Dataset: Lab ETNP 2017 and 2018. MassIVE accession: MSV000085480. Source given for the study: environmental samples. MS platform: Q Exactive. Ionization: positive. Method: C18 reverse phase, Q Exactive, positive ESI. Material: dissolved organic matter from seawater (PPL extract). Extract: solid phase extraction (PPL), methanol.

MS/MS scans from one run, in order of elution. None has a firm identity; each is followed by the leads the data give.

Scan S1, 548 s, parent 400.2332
m/z 143.0855 (5.0) (C11H11+)
m/z 157.1011 (5.7) (C12H13+)
m/z 159.0809 (4.7) (C11H11O+)
m/z 167.0857 (5.3) (C13H11+)
m/z 171.1169 (8.4) (C13H15+)
m/z 181.1012 (17.3) (C14H13+)
m/z 185.0961 (8.2) (C13H13O+)
m/z 195.1170 (14.3) (C15H15+)
m/z 197.0962 (5.6) (C14H13O+)
m/z 199.1119 (34.3) (C14H15O+)
m/z 209.0964 (9.7) (C15H13O+ loss of C5H21NO6)
m/z 213.1276 (26.8) (C15H17O+ loss of C5H17NO6)
m/z 223.1120 (29.6)
m/z 225.1284 (4.5)
m/z 227.1069 (25.0)
m/z 231.1382 (15.5)
m/z 241.1225 (100.0)
m/z 243.1383 (5.7)
m/z 245.1538 (9.8)
m/z 251.1069 (14.1)
m/z 255.1379 (16.4) (C17H19O2+ loss of C3H15NO5)
m/z 259.1331 (37.0)
m/z 269.1174 (62.1) (C17H17O3+ loss of C3H17NO4)
m/z 273.1486 (64.4) (C17H21O3+ loss of C3H13NO4)
m/z 277.1437 (6.4)
m/z 283.1329 (11.2) (C18H19O3+ loss of C2H15NO4)
m/z 287.1280 (68.1) (C17H19O4+ loss of C3H15NO3)
m/z 291.1591 (14.4) (C17H23O4+ loss of C3H11NO3)
m/z 301.1436 (87.9) (C18H21O4+ loss of C2H13NO3)
m/z 305.1746 (34.0) (C18H25O4+ loss of C2H9NO3)
m/z 319.1542 (60.2) (C18H23O5+ loss of C2H11NO2)
m/z 333.1698 (54.5) (C19H25O5+ loss of CH9NO2)
m/z 337.1653 (4.5) (C18H25O6+ loss of C2H9NO)
m/z 351.1805 (30.2) (C19H27O6+ loss of CH7NO)
m/z 365.1968 (8.9) (C20H29O6+ loss of H2O + NH3)
m/z 383.2070 (7.0) (C20H31O7+ loss of NH3)
Call: C20H34NO7+; most likely C20H30O7 as [M+NH4]+. No structure assigned. (p = 0.96)

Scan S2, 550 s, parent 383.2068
m/z 111.0441 (5.6) (C6H7O2+)
m/z 131.0856 (7.4) (C10H11+)
m/z 143.0855 (7.0) (C11H11+)
m/z 157.1009 (9.0) (C12H13+)
m/z 159.0802 (6.7) (C11H11O+)
m/z 167.0859 (6.3) (C13H11+)
m/z 169.1016 (6.2) (C13H13+)
m/z 171.1169 (13.2) (C13H15+)
m/z 173.0963 (5.6) (C12H13O+)
m/z 181.1014 (19.9) (C14H13+)
m/z 185.0963 (13.1) (C13H13O+ loss of C7H18O6)
m/z 195.1170 (21.6) (C15H15+ loss of C5H16O7)
m/z 197.0966 (7.5) (C14H13O+ loss of C6H18O6)
m/z 199.1118 (40.4) (C14H15O+ loss of C6H16O6)
m/z 209.0973 (11.3)
m/z 213.1275 (37.0)
m/z 217.1216 (6.4) (C14H17O2+ loss of C6H14O5)
m/z 223.1123 (33.6)
m/z 227.1069 (25.1)
m/z 231.1382 (15.6) (C15H19O2+ loss of C5H12O5)
m/z 241.1225 (100.0)
m/z 245.1162 (6.1)
m/z 245.1537 (10.3) (C16H21O2+ loss of C4H10O5)
m/z 251.1067 (9.1) (C17H15O2+ loss of C3H16O5)
m/z 255.1388 (12.0) (C17H19O2+ loss of C3H12O5)
m/z 259.1332 (32.4)
m/z 269.1175 (52.4) (C17H17O3+ loss of C3H14O4)
m/z 273.1486 (44.3) (C17H21O3+ loss of C3H10O4)
m/z 283.1341 (12.1)
m/z 287.1280 (45.6) (C17H19O4+ loss of C3H12O3)
m/z 291.1577 (9.6)
m/z 301.1435 (51.0) (C18H21O4+ loss of C2H10O3)
m/z 305.1747 (22.6) (C18H25O4+ loss of C2H6O3)
m/z 319.1544 (29.6) (C18H23O5+ loss of C2H8O2)
m/z 333.1700 (30.5) (C19H25O5+ loss of CH6O2)
m/z 351.1832 (6.1)
Call: Tentative composition C20H31O7+. (p = 0.63)

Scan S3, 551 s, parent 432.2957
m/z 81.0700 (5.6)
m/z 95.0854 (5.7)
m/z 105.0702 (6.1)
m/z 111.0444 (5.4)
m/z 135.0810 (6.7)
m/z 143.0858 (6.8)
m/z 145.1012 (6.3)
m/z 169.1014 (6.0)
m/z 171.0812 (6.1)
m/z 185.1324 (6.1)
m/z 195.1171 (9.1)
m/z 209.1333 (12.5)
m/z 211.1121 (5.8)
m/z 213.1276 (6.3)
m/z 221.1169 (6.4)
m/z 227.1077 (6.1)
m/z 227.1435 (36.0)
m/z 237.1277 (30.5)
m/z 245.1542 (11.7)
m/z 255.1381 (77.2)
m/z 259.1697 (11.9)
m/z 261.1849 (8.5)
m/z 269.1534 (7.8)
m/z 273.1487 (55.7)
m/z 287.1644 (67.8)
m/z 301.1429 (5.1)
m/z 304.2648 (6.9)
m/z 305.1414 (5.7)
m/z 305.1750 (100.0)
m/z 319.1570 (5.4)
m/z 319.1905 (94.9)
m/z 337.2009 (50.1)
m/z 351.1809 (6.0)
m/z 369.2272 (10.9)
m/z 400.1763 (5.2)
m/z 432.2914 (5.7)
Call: Tentative composition C22H42NO7+. This ion alone may not settle the call. Much of the strong signal is not assigned to this ion.
